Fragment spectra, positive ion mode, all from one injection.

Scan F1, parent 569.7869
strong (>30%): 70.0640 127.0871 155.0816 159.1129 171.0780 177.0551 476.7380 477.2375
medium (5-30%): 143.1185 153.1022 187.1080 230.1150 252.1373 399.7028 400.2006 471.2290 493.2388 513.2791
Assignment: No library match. No confident formula. Small ions: 70.0640 C4H8N+. Retention 2.8 min.

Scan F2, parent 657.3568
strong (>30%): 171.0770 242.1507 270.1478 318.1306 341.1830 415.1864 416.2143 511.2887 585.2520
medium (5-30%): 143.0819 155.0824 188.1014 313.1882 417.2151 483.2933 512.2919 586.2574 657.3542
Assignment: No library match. No confident formula. Retention 2.8 min.

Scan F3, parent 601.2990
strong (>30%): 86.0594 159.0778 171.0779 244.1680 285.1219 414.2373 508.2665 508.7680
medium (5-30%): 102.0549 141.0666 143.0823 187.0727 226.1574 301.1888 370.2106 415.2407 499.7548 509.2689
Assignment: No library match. No confident formula. Small ions: 102.0549 C4H8NO2+, 86.0594 C4H8NO+. Retention 2.9 min.

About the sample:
Organism: Acinonyx jubatus
Mass spectrometer: maXis
Study: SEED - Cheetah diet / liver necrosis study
Tags: cheetah, liver, diet, food, fecal
